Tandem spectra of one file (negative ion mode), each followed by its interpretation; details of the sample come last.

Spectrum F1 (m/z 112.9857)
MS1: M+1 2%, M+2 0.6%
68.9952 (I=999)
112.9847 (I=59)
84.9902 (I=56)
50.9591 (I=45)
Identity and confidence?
Tentatively Trifluoroacetic acid, O=C(O)C(F)(F)F (C2HF3O2, [M-H]-). Likely class: Carboxylic acids and derivatives. Elutes at 596 s. Collision energy 35.
Assigned peaks: 112.9847: C2F3O2- precursor; 84.9902: CF3O- (CO lost); 68.9952: CF3- (CO2 lost)
Chance of each structure for C2HF3O2 [M-H]-: 51% Trifluoroacetic acid, O=C(O)C(F)(F)F; 13% 2,2-difluoro-2-hydroxyacetyl fluoride, O=C(F)C(O)(F)F; 3% difluoromethyl carbonofluoridate, O=C(F)OC(F)F; 33% other

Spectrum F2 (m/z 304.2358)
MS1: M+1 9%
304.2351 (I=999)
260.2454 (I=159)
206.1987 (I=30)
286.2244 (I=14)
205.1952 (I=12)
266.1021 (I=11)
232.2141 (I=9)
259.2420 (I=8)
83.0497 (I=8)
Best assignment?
Ion formula probably C20H31O2-. The selected precursor is its M+1 isotope peak. Elutes at 599 s. Collision energy 35.

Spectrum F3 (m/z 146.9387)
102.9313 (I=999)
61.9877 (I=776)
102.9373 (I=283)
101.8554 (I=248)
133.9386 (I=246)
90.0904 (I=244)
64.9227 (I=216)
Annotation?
Likely inorganic or metal-containing ion. The spectrum may be mixed. Elutes at 599 s. Collision energy 35.

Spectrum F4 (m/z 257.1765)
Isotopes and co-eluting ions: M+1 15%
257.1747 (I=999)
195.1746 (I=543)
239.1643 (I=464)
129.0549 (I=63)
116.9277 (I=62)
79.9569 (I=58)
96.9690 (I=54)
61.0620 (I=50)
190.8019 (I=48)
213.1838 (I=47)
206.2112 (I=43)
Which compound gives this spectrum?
Probably FA 14:1;O2, C14H26O4, as [M-H]-. Elutes at 597 s. Collision energy 35.
Assigned peaks: 257.1747: C14H25O4- precursor; 239.1643: C14H23O3- (H2O lost); 213.1838: C13H25O2- (CO2 lost); 195.1746: C13H23O- (CH2O3 lost); 129.0549: C6H9O3-

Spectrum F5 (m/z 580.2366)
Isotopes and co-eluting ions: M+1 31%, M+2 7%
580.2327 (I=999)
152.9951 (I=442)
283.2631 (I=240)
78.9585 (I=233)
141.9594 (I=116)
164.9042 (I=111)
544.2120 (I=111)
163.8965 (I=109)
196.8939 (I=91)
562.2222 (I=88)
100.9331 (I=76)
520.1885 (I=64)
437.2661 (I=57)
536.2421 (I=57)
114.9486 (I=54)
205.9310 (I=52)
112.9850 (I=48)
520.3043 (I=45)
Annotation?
Losses from the precursor: H2O to 562.2222, 2 H2O to 544.2120, CO2 to 536.2421. No formula scored well. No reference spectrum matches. Elutes at 597 s. Collision energy 35.

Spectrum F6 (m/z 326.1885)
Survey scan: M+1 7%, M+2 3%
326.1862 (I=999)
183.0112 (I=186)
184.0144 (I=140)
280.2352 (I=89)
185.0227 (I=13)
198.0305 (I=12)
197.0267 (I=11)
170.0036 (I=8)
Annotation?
Ion formula C18H29O3S-; adduct and structure open. The selected precursor is its M+1 isotope peak. Elutes at 598 s. Collision energy 35.

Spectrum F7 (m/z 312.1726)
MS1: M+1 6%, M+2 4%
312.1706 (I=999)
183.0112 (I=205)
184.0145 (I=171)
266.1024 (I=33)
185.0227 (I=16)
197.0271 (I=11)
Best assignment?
Ion C17H27O3S-, likely [M-H]- of C17H28O3S; structure open. Likely class: Benzene and substituted derivatives. The selected precursor is its M+1 isotope peak. Elutes at 598 s. Collision energy 35.

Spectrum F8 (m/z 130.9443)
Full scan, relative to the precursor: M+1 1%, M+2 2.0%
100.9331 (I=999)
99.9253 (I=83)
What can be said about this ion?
Likely inorganic or metal-containing ion. Elutes at 596 s. Collision energy 35.

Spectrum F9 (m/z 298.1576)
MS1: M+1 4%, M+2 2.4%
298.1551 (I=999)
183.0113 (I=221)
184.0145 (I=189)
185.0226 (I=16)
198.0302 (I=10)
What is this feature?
Ion C16H25O3S-, likely [M-H]- of C16H26O3S; structure open. Likely class: Benzene and substituted derivatives. The selected precursor is its M+1 isotope peak. Elutes at 596 s. Collision energy 35.

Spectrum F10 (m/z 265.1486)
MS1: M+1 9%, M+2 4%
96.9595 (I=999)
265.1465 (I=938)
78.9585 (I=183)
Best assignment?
[M-H]- of C12H26O4S; probably Dodecyl sulfate, CCCCCCCCCCCCOS(=O)(=O)O or a near isomer. Likely class: Organic sulfuric acids and derivatives. Elutes at 600 s. Collision energy 35.
Assigned peaks: 265.1465: C12H25O4S- precursor; 96.9595: HO4S-
Chance of each structure for C12H26O4S [M-H]-: 90% Dodecyl sulfate, CCCCCCCCCCCCOS(=O)(=O)O; 10% other

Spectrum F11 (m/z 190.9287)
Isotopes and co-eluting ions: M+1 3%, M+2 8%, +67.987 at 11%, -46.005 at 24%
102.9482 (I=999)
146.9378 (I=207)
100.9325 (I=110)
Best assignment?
Likely inorganic or metal-containing ion. Elutes at 597 s. Collision energy 35.

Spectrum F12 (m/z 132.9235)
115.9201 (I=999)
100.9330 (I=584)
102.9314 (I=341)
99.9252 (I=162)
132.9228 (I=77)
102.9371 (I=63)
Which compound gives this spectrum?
Likely inorganic or metal-containing ion. Elutes at 597 s. Collision energy 35.

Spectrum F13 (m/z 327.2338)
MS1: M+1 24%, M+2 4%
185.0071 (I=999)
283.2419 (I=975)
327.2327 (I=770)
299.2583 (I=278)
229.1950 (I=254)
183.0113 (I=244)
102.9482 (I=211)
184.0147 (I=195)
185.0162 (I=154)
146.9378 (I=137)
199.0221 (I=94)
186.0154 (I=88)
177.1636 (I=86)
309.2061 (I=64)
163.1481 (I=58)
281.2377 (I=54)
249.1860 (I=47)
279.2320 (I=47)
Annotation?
Ion formula C22H31O2-; adduct and structure open. Elutes at 598 s. Collision energy 35.

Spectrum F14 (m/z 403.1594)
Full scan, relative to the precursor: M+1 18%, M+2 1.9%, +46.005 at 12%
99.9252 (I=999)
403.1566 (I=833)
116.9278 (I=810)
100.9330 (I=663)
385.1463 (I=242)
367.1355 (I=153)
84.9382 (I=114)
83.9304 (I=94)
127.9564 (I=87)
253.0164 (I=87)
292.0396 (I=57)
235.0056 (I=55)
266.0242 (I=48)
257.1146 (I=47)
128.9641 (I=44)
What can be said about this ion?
Reads as iron adduct ion (FeC18H34NO3Cl-). Elutes at 600 s. Collision energy 35.

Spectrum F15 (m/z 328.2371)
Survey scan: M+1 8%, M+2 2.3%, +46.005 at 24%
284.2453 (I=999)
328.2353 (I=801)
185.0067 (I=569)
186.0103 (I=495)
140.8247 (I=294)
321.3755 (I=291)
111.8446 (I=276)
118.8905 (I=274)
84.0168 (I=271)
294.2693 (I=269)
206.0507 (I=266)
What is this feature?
Ion formula C22H31O2-; adduct and structure open. The selected precursor is its M+1 isotope peak. Elutes at 599 s. Collision energy 35.

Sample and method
Source: Homo sapiens
Instrument: Thermo Fusion Tribrid Orbitrap
Study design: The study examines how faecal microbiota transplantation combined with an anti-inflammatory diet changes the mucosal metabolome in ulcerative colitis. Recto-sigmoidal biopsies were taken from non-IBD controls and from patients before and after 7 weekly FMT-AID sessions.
Run details: material: colon biopsy; treatment: before FMT-AID; clinical group: ulcerative colitis; factor: Pre-FMT; sample source: Biopsy
Study: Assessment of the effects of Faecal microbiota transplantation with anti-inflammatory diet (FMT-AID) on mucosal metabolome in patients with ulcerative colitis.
